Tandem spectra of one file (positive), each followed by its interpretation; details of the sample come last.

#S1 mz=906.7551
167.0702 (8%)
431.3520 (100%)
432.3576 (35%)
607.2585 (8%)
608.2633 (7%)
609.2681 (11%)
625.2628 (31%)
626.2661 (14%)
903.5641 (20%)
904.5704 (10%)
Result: Best ion formula, uncertain: C58H100NO6+. Elutes at 9.2 min.
Peak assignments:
  167.0702 = C9H11O3+
  431.3520 = C28H47O3+

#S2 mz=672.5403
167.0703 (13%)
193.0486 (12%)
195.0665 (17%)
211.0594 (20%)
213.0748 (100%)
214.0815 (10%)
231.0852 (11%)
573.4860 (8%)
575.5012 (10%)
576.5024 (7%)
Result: Best ion formula, uncertain: C38H74NO8+. Elutes at 9.4 min.
Peak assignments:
  167.0703 = C9H11O3+
  193.0486 = C10H9O4+
  195.0665 = C13H9NO+•
  211.0594 = C10H11O5+
  213.0748 = C10H13O5+
  231.0852 = C10H15O6+
  573.4860 = C37H65O4+ (CH9NO4 lost)
  575.5012 = C37H67O4+ (CH7NO4 lost)

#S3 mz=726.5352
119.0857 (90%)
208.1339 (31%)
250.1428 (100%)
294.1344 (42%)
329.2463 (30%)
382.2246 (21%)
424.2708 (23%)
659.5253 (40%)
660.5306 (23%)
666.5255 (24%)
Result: Low-mass fragments fit 119.0857 C9H11+. Elutes at 9.4 min.

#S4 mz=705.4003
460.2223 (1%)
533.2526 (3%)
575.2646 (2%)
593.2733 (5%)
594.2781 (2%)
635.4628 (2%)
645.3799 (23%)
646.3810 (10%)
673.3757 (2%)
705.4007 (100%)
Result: C43H53N4O5+; most likely C43H52N4O5 as [M+H]+. No structure assigned. Elutes at 9.4 min.
Peak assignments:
  460.2223 = C27H30N3O4+
  533.2526 = C33H33N4O3+
  575.2646 = C35H35N4O4+
  593.2733 = C35H37N4O5+
  645.3799 = C41H49N4O3+ (C2H4O2 lost)
  673.3757 = C42H49N4O4+ (CH4O lost)
  705.4007 = precursor

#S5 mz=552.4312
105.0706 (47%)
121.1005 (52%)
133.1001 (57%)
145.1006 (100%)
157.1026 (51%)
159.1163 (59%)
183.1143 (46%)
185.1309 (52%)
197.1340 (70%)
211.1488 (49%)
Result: Low-mass fragments fit 159.1163 C12H15+, 145.1006 C11H13+, 121.1005 C9H13+, 105.0706 C8H9+. Elutes at 9.7 min.

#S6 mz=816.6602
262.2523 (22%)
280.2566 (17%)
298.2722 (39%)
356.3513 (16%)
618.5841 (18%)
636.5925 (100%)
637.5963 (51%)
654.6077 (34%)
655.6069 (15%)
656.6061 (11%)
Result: C46H90NO10+; most likely C46H89NO10 as [M+H]+. No structure assigned. A better scan would help confirm this. Elutes at 9.9 min.
Peak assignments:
  262.2523 = C18H32N+
  298.2722 = C18H36NO2+
  356.3513 = C22H46NO2+
  618.5841 = C40H76NO3+
  636.5925 = C40H78NO4+
  656.6061 = C44H80O3+•

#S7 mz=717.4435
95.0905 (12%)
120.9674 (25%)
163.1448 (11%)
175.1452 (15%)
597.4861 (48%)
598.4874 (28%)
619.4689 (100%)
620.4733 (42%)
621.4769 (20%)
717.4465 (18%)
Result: C39H67NaO8P+; most likely C39H67O8P as [M+Na]+. No structure assigned. Elutes at 10.1 min.
Peak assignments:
  120.9674 = C2H2O4P+
  597.4861 = C37H66NaO4+
  619.4689 = C39H64NaO4+ (H3PO4 lost)
  717.4465 = precursor

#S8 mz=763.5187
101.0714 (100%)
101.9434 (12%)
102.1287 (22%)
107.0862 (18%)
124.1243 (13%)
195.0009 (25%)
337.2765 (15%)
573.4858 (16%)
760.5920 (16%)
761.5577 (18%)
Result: Low-mass fragments fit 107.0862 C8H11+, 101.0714 C4H9N2O+. Elutes at 10.4 min.

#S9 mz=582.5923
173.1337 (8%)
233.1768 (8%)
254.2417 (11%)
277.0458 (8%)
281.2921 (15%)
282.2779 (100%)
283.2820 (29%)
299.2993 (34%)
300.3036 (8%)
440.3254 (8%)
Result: [M+NH4]+ of C36H72N2O2; a weak lead is N-[2-(hexadecanoylamino)ethyl]octadecanamide, CCCCCCCCCCCCCCCCCC(=O)NCCNC(=O)CCCCCCCCCCCCCCC or something close to it. A better scan would help confirm this. Elutes at 10.5 min.
Peak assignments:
  282.2779 = C18H36NO+
Structure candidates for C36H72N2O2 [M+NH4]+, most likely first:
  N-[2-(hexadecanoylamino)ethyl]octadecanamide, CCCCCCCCCCCCCCCCCC(=O)NCCNC(=O)CCCCCCCCCCCCCCC (0.66)
  not listed (0.34)

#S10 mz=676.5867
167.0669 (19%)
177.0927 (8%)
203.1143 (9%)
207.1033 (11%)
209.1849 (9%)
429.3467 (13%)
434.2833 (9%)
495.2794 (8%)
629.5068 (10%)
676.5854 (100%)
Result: Best ion formula, uncertain: C40H79NNaO5+. Another ion of the same compound would help confirm this. Elutes at 10.8 min.

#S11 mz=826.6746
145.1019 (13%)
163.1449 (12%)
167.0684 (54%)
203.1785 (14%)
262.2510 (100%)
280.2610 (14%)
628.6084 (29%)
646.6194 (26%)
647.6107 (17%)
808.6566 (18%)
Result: Low-mass fragments fit 145.1019 C11H13+. Elutes at 10.9 min.

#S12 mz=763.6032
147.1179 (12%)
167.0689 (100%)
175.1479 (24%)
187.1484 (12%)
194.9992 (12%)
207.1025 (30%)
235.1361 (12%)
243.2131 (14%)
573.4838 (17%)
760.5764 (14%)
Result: Not annotated. Elutes at 11.0 min.

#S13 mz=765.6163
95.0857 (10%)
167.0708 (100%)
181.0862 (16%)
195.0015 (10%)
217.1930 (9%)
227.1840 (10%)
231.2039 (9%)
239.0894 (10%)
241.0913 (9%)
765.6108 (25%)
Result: Low-mass fragments fit 95.0857 C7H11+. Elutes at 11.6 min.

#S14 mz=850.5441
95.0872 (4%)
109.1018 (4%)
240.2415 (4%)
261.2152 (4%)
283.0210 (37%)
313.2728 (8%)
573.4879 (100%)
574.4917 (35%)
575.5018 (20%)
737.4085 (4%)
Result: Best ion formula, uncertain: C43H81NO13P+. Elutes at 12.3 min.
Peak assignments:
  109.1018 = C8H13+
  283.0210 = C8H12O9P+
  313.2728 = C19H37O3+
  573.4879 = C37H65O4+
  575.5018 = C37H67O4+

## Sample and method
Organism or sample type: Acer (maple)
Mass spectrometer: maXis
Study design: Deconstruction of a lab-maintained Atta texana fungus garden into maple leaves, garden layers (top to bottom) and trash sections to map molecular changes as plant substrate is predigested. Extracts were profiled by LC-MS/MS.
Material: maple leaves
Extract: DCM:MeOH 2:1
Method: maXis Q-TOF, C18, positive ESI
Title: 3DAtta texana fungus garden
